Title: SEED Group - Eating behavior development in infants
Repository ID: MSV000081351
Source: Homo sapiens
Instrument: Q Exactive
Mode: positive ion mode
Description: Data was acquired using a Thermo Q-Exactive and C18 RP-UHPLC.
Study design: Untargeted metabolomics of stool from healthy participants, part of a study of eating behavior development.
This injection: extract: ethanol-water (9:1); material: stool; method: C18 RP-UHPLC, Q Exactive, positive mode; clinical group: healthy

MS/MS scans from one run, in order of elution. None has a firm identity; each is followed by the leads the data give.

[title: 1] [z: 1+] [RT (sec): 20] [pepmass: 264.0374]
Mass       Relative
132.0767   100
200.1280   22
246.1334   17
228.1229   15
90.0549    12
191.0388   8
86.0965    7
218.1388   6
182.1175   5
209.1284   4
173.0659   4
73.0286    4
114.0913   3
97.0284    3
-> Ion formula probably C9H11KN3O4+. Another ion of the same compound would help confirm this.

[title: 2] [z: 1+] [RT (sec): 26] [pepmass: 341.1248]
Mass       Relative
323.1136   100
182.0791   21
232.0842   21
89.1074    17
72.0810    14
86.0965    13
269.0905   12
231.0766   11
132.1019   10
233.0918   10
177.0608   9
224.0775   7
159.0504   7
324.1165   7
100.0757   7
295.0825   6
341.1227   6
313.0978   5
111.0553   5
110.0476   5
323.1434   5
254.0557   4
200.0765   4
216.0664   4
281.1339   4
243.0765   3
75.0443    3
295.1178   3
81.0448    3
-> Neutral losses: H2O to 323.1136. Fragments with one fitting formula: 132.1019 C6H14NO2+, 111.0553 C5H7N2O+, 100.0757 C5H10NO+, 89.1074 C4H13N2+, 86.0965 C5H12N+, 72.0810 C4H10N+. Tentative formulas, best first: C17H17N4O4+ (score 0.11, explains 76%). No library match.

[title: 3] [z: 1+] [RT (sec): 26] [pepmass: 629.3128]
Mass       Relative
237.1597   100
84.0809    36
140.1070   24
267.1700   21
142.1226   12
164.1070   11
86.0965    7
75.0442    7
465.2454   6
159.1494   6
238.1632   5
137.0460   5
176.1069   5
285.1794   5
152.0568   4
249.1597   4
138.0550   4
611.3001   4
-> Fragments with one fitting formula: 164.1070 C10H14NO+, 159.1494 C8H19N2O+, 142.1226 C8H16NO+, 140.1070 C8H14NO+, 86.0965 C5H12N+, 84.0809 C5H10N+, 75.0442 C3H7O2+. Possible markers: 84.0809 (lysine or pipecolate immonium). Tentative formulas, best first: C27H45N6O11+ (score 0.26, explains 100%). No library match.
